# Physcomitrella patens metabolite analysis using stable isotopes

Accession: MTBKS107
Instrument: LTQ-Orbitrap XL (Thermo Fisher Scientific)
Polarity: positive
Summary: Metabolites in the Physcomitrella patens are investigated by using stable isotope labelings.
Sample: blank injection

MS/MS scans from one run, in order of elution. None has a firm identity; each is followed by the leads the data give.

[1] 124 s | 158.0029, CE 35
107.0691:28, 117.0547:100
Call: Likely inorganic or metal-containing ion. A better scan would help confirm this.

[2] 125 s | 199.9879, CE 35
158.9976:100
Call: Likely inorganic or metal-containing ion. A better scan would help confirm this.

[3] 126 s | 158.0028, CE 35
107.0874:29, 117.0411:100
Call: Likely inorganic or metal-containing ion. A better scan would help confirm this.

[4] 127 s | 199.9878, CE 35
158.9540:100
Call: Likely inorganic or metal-containing ion. A better scan would help confirm this.

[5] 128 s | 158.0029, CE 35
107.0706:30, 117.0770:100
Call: Likely inorganic or metal-containing ion. A better scan would help confirm this.

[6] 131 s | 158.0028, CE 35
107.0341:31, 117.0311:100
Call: Likely inorganic or metal-containing ion. A better scan would help confirm this.

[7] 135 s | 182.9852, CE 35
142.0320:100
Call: Likely inorganic or metal-containing ion. A better scan would help confirm this.

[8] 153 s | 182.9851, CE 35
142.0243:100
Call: Likely inorganic or metal-containing ion. A better scan would help confirm this.

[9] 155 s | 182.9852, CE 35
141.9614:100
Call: Likely inorganic or metal-containing ion. A better scan would help confirm this.

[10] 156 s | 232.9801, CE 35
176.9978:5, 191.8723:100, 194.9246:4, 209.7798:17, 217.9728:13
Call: Likely inorganic or metal-containing ion.

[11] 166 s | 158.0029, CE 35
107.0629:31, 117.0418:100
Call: Likely inorganic or metal-containing ion. A better scan would help confirm this.

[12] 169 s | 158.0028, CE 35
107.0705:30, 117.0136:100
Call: Likely inorganic or metal-containing ion. A better scan would help confirm this.

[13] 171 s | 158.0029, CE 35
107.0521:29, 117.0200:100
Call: Likely inorganic or metal-containing ion. A better scan would help confirm this.

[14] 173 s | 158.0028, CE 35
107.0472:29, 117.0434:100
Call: Likely inorganic or metal-containing ion. A better scan would help confirm this.

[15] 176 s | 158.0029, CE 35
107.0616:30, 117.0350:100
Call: Likely inorganic or metal-containing ion. A better scan would help confirm this.

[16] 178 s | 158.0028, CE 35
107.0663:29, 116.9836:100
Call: Likely inorganic or metal-containing ion.

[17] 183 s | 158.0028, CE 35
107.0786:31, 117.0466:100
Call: Likely inorganic or metal-containing ion. A better scan would help confirm this.

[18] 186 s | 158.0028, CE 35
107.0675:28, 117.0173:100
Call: Likely inorganic or metal-containing ion. A better scan would help confirm this.

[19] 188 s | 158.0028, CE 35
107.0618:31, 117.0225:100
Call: Likely inorganic or metal-containing ion. A better scan would help confirm this.
